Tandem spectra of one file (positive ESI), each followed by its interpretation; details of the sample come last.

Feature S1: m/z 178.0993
79.0544|33 <C6H7+ loss of C2H10ClNO>, 81.0700|48 <C6H9+ loss of C2H8ClNO>, 83.0492|26, 83.0856|470 <C6H11+ loss of C2H6ClNO>, 84.0808|18, 86.0601|104 <C4H8NO+ loss of C4H9Cl>, 88.0757|18, 91.0542|14, 94.0651|16, 97.1011|648 <C7H13+ loss of CH4ClNO>, 98.0964|8, 100.0756|74 <C5H10NO+ loss of C3H7Cl>, 100.1120|97 <C6H14N+ loss of C2H3ClO>, 107.0854|98, 124.1120|23, 125.0960|308, 142.1226|88 <C8H16NO+ loss of HCl>, 143.1067|7, 160.0840|9, 178.0992|999 <precursor>
Result: Tentatively 8-chlorooctanamide, NC(=O)CCCCCCCCl (C8H16ClNO, [M+H]+). Class: Fatty Acyls. Retention time: 4.5 min.
Structure candidates for C8H16ClNO [M+H]+, most likely first: 8-chlorooctanamide, NC(=O)CCCCCCCCl 64% | other 36%

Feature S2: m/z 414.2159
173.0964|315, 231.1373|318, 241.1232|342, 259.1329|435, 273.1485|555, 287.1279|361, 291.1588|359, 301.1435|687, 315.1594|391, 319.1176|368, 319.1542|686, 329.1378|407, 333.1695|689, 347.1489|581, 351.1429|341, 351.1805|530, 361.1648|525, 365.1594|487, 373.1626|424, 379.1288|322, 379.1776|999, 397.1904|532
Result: Probably not a sample metabolite as such: calcium adduct ion, CaC16H39N2O5Cl+. Retention time: 4.6 min.

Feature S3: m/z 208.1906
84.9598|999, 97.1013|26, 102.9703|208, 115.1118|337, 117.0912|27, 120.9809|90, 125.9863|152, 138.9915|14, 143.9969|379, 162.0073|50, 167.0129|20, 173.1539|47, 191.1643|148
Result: The ion is C10H26NO3+. A better scan would help confirm this. Some main peaks are unassigned, so the spectrum may be mixed. Retention time: 4.7 min.

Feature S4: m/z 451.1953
109.0647|596 <C7H9O+>, 119.0858|757 <C9H11+>, 121.1013|550 <C9H13+>, 159.1171|564 <C12H15+>, 173.0961|555 <C12H13O+>, 239.1069|633 <C16H15O2+>, 253.1225|548 <C17H17O2+>, 267.1386|639 <C18H19O2+>, 281.1174|587, 285.1482|651 <C18H21O3+>, 295.1327|641, 309.1482|558 <C20H21O3+>, 313.1443|742 <C19H21O4+>, 327.1589|708 <C20H23O4+>, 341.1750|588 <C21H25O4+>, 355.1543|770 <C21H23O5+ loss of C2H8O4>, 359.1484|614 <C20H23O6+ loss of C3H8O3>, 373.1652|870 <C21H25O6+ loss of C2H6O3>, 387.1800|577 <C22H27O6+ loss of CH2O2 + H2O>, 401.1557|611, 415.1710|676, 433.1818|999
Result: C23H31O9+; most likely C23H30O9 as [M+H]+. No structure assigned. Retention time: 4.6 min.

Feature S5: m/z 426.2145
229.1228|234 <C15H17O2+>, 243.1379|256 <C16H19O2+>, 253.1233|253, 271.1333|303, 285.1489|358 <C18H21O3+>, 299.1277|265 <C18H19O4+>, 303.1596|382 <C18H23O4+>, 313.1436|490 <C19H21O4+>, 317.1387|291 <C18H21O5+>, 327.1595|245 <C20H23O4+ loss of CH9NO4>, 331.1542|713 <C19H23O5+ loss of C2H9NO3>, 345.1701|509 <C20H25O5+ loss of CH7NO3>, 349.1646|308 <C19H25O6+ loss of C2H7NO2>, 359.1487|380 <C20H23O6+ loss of CH9NO2>, 363.1805|516 <C20H27O6+ loss of CH5NO2>, 373.1609|332, 373.2072|246, 377.1602|607 <C20H25O7+ loss of CH7NO>, 385.1633|288, 391.1732|999, 391.2141|275, 409.1863|546 <C21H29O8+ loss of NH3>
Result: C21H32NO8+; most likely C21H28O8 as [M+NH4]+. No structure assigned. Retention time: 4.9 min.

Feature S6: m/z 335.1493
133.1012|318 <C10H13+>, 145.1013|320 <C11H13+>, 157.1014|374 <C12H13+>, 159.1169|353 <C12H15+>, 173.1324|368 <C13H17+>, 187.1116|391 <C13H15O+>, 201.1270|354 <C14H17O+>, 215.1068|437 <C14H15O2+>, 229.1229|476 <C15H17O2+>, 229.1578|304 <C16H21O+>, 243.1379|377 <C16H19O2+ loss of C2H4O4>, 257.1537|395 <C17H21O2+ loss of CH2O4>, 271.1337|343 <C17H19O3+ loss of CH2O2 + H2O>, 271.1691|666, 275.1290|330 <C16H19O4+ loss of C2H4O2>, 275.1629|325, 289.1439|373 <C17H21O4+ loss of CH2O2>, 289.1800|538, 299.1644|452, 317.1381|463 <C18H21O5+ loss of H2O>, 317.1747|999, 335.1476|996 <precursor>
Result: The ion is C18H23O6+. Retention time: 5.0 min.

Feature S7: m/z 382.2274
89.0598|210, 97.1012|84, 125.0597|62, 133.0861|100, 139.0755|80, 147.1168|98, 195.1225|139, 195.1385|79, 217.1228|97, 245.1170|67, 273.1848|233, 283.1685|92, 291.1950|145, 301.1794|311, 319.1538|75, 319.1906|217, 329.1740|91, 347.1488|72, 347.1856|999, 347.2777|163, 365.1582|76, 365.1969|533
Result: Probably not a sample metabolite as such: calcium adduct ion, CaC14H38N4O3S+. Retention time: 5.1 min.

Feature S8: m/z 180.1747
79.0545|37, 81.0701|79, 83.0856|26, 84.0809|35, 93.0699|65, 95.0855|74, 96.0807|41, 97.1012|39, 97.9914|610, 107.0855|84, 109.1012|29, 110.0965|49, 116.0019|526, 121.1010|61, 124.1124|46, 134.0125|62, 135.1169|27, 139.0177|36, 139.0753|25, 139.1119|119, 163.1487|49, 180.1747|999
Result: The ion is C12H22N+. A better scan would help confirm this. Some main peaks are unassigned, so the spectrum may be mixed. Retention time: 4.8 min.

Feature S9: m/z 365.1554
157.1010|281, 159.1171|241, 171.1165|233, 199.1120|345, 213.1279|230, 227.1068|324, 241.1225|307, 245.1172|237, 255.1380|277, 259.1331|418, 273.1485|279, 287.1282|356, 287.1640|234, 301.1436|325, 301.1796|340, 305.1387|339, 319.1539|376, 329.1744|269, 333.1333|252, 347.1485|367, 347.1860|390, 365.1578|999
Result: Probably not a sample metabolite as such: calcium adduct ion, CaC17H29N2O2S+. Retention time: 4.7 min.

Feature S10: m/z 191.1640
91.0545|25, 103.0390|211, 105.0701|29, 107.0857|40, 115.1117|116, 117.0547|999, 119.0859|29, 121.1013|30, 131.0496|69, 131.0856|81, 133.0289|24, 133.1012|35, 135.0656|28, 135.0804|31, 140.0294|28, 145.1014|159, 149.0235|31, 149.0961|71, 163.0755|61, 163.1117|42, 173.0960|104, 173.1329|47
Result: The ion is C10H23O3+. A better scan would help confirm this. Some main peaks are unassigned, so the spectrum may be mixed. Retention time: 4.8 min.

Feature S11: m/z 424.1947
227.1067|225 <C15H15O2+>, 241.1221|249 <C16H17O2+>, 255.1387|243 <C17H19O2+>, 269.1169|281, 283.1333|336 <C18H19O3+>, 297.1488|260 <C19H21O3+>, 301.1435|285 <C18H21O4+>, 311.1281|309 <C19H19O4+>, 315.1591|307 <C19H23O4+>, 325.1430|217 <C20H21O4+ loss of CH9NO4>, 329.1383|473 <C19H21O5+ loss of C2H9NO3>, 343.1537|470 <C20H23O5+ loss of CH7NO3>, 343.1907|300, 347.1490|319 <C19H23O6+ loss of C2H7NO2>, 357.1327|284 <C20H21O6+ loss of CH9NO2>, 361.1645|586 <C20H25O6+ loss of CH5NO2>, 371.1470|349, 371.1876|260, 375.1412|343, 389.1562|999, 389.1978|328, 407.1681|671
Result: C21H30NO8+; most likely C21H26O8 as [M+NH4]+. No structure assigned. Retention time: 4.5 min.

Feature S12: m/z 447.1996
105.0699|646 <C8H9+>, 107.0856|724 <C8H11+>, 119.0856|878 <C9H11+>, 121.1012|679 <C9H13+>, 123.0805|693 <C8H11O+>, 133.1015|610 <C10H13+>, 157.1011|598 <C12H13+>, 173.0959|694 <C12H13O+>, 175.1116|597 <C12H15O+>, 185.0963|601 <C13H13O+>, 215.1070|613 <C14H15O2+>, 295.1684|598 <C20H23O2+>, 323.1649|724 <C21H23O3+>, 341.1754|727 <C21H25O4+>, 351.1596|796 <C22H23O4+ loss of C2H8O4>, 355.1541|771 <C21H23O5+ loss of C3H8O3>, 369.1691|698 <C22H25O5+ loss of C2H6O3>, 383.1845|827 <C23H27O5+ loss of CH2O2 + H2O>, 401.1960|726 <C23H29O6+ loss of CH2O2>, 415.1754|805 <C23H27O7+ loss of CH4O>, 429.1842|999, 429.2309|833
Result: Best ion formula, uncertain: C24H31O8+. A better scan would help confirm this. Retention time: 4.9 min.

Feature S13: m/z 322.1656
79.0544|9, 128.1434|28, 149.0232|8, 165.0180|16, 167.0335|12, 192.0292|21, 193.0131|699 <C9H5O5+>, 210.0397|170 <C9H8NO5+>, 266.1023|265 <C13H16NO5+ loss of C4H8>, 287.1638|11, 305.1749|13, 322.1651|999 <precursor>
Result: C17H24NO5+; most likely C17H23NO5 as [M+H]+. No structure assigned. Retention time: 5.0 min.
Structure candidates for C17H23NO5 [M+H]+, most likely first: CCCCN(CCCC)C(=O)c1cc(C(=O)O)cc(C(=O)O)c1 (in silico) 16% | other 84%

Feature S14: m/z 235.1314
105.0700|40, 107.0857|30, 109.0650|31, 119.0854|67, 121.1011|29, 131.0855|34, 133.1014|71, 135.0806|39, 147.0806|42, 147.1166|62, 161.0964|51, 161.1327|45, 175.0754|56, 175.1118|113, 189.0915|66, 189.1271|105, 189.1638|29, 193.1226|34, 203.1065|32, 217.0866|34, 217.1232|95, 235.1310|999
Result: Mass differences fit CH4O to 203.1065, CH2O2 to 189.1271. Fragments with one fitting formula: 161.1327 C12H17+, 147.1166 C11H15+, 135.0806 C9H11O+, 133.1014 C10H13+, 131.0855 C10H11+, 121.1011 C9H13+, 119.0854 C9H11+, 109.0650 C7H9O+, 107.0857 C8H11+, 105.0700 C8H9+. Retention time: 4.7 min.

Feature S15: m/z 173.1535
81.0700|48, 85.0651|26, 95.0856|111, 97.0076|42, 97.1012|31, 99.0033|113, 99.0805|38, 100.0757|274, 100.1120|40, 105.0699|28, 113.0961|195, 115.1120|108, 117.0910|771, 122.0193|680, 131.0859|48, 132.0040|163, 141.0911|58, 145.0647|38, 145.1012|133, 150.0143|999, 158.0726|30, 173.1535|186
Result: C10H21O2+; most likely C10H20O2 as [M+H]+. No structure assigned. Some main peaks are unassigned, so the spectrum may be mixed. Retention time: 4.7 min.

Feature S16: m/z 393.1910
157.1011|286 <C12H13+>, 159.1174|269 <C12H15+>, 171.1171|308 <C13H15+>, 173.0963|294 <C12H13O+>, 213.1264|282 <C15H17O+>, 227.1072|295 <C15H15O2+>, 241.1221|394 <C16H17O2+>, 255.1377|392 <C17H19O2+>, 269.1540|524 <C18H21O2+>, 273.1483|313 <C17H21O3+>, 287.1643|372 <C18H23O3+>, 297.1489|383 <C19H21O3+ loss of C2H8O4>, 301.1435|350 <C18H21O4+ loss of C3H8O3>, 311.1640|299 <C20H23O3+ loss of CH6O4>, 315.1596|575 <C19H23O4+ loss of C2H6O3>, 329.1754|433 <C20H25O4+ loss of CH2O2 + H2O>, 333.1698|288 <C19H25O5+ loss of C2H4O2>, 343.1539|332 <C20H23O5+ loss of CH6O2>, 347.1857|374 <C20H27O5+ loss of CH2O2>, 357.1695|447 <C21H25O5+ loss of 2 H2O>, 375.1802|588 <C21H27O6+ loss of H2O>, 393.1912|999 <precursor>
Result: C21H29O7+; most likely C21H28O7 as [M+H]+. No structure assigned. Retention time: 4.9 min.

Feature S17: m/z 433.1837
107.0857|77 <C8H11+>, 119.0855|76 <C9H11+>, 157.1014|74 <C12H13+>, 173.0963|81 <C12H13O+>, 211.1120|81 <C15H15O+>, 225.1272|77 <C16H17O+>, 239.1429|72 <C17H19O+>, 267.1380|98 <C18H19O2+>, 295.1326|90 <C19H19O3+>, 309.1483|100 <C20H21O3+>, 313.1439|93 <C19H21O4+>, 323.1642|93 <C21H23O3+>, 327.1592|98 <C20H23O4+>, 337.1437|76 <C21H21O4+ loss of C2H8O4>, 351.1967|71, 355.1535|124 <C21H23O5+ loss of C2H6O3>, 369.1693|86 <C22H25O5+ loss of CH2O2 + H2O>, 373.1657|93 <C21H25O6+ loss of C2H4O2>, 387.1770|106, 397.1631|74 <C23H25O6+ loss of 2 H2O>, 415.1729|152, 433.1849|999 <precursor>
Result: Best ion formula, uncertain: C23H29O8+. A better scan would help confirm this. Retention time: 4.5 min.
Structure candidates for C23H28O8 [M+H]+, most likely first: CC1(C)OC(=O)C=CC2(C)C1CC(=O)C1(C)C2CCC2(C)C(C(=O)O)OC(=O)C3OC321 9% | COC(=O)C1=CCC23CCC(C(C)(C=CC=C(C)C(=O)O)OC2=O)C3(C(=O)OC)CC1 3% | other 88%

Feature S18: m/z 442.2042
117.0910|999 <C6H13O2+>, 175.1329|405 <C9H19O3+>, 241.1233|183 <C16H17O2+>, 287.1276|237, 301.1428|260 <C18H21O4+>, 305.1377|181 <C17H21O5+>, 315.1227|242 <C18H19O5+>, 319.1545|190 <C18H23O5+>, 329.1382|298 <C19H21O5+>, 333.1335|182 <C18H21O6+>, 347.1489|386 <C19H23O6+ loss of C2H9NO3>, 361.1645|270 <C20H25O6+ loss of CH7NO3>, 361.1987|181, 365.1592|310 <C19H25O7+ loss of C2H7NO2>, 375.1429|271 <C20H23O7+ loss of CH9NO2>, 379.1753|353 <C20H27O7+ loss of CH5NO2>, 389.1544|293, 393.1528|354 <C20H25O8+ loss of CH7NO>, 401.1563|225, 407.1671|639, 407.2090|178, 425.1810|228 <C21H29O9+ loss of NH3>
Result: Best ion formula, uncertain: C21H32NO9+. Retention time: 4.6 min.

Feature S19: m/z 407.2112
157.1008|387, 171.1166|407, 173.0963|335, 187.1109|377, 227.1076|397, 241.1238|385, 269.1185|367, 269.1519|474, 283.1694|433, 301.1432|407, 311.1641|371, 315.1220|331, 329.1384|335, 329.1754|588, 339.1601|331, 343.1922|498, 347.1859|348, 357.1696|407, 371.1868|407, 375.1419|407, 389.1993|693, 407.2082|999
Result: Probably not a sample metabolite as such: calcium adduct ion, CaC16H37N3O4S+. A better scan would help confirm this. Retention time: 5.1 min.

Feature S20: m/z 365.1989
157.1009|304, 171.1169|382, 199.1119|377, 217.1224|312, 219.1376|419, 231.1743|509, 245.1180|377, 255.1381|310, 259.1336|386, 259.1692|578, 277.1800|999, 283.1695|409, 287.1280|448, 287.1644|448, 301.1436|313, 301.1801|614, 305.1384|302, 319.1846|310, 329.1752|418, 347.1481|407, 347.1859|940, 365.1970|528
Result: Probably not a sample metabolite as such: calcium adduct ion, CaC16H36NO3Cl+. Retention time: 4.9 min.

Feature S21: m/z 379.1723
133.1013|176 <C10H13+>, 157.1014|189 <C12H13+>, 171.1165|210 <C13H15+>, 185.1324|169 <C14H17+>, 187.1118|164 <C13H15O+>, 213.1272|219 <C15H17O+>, 227.1063|173 <C15H15O2+>, 227.1425|197 <C16H19O+>, 241.1221|237 <C16H17O2+>, 255.1384|291 <C17H19O2+>, 259.1326|219 <C16H19O3+>, 273.1494|221 <C17H21O3+>, 283.1334|174 <C18H19O3+ loss of C2H8O4>, 287.1294|178, 301.1439|356 <C18H21O4+ loss of C2H6O3>, 315.1597|222 <C19H23O4+ loss of CH2O2 + H2O>, 319.1547|245 <C18H23O5+ loss of C2H4O2>, 333.1705|231 <C19H25O5+ loss of CH2O2>, 347.1497|208 <C19H23O6+ loss of CH4O>, 361.1647|307 <C20H25O6+ loss of H2O>, 361.2029|197, 379.1744|999 <precursor>
Result: Best ion formula, uncertain: C20H27O7+. Retention time: 5.0 min.

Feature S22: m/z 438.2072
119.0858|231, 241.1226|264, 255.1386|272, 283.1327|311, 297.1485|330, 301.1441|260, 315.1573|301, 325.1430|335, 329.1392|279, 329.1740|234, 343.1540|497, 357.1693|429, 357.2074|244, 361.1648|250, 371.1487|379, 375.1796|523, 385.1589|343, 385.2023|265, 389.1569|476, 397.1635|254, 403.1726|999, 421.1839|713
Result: Fragments with one fitting formula: 119.0858 C9H11+. Retention time: 5.0 min.

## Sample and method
Source given for the study: environmental samples
MS platform: Q Exactive
Preparation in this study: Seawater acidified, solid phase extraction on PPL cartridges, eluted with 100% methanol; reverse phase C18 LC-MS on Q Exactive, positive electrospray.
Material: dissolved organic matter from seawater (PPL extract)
Method: C18 reverse phase, Q Exactive, positive ESI
Extract: solid phase extraction (PPL), methanol
Study: Lab ETNP 2017 and 2018
Repository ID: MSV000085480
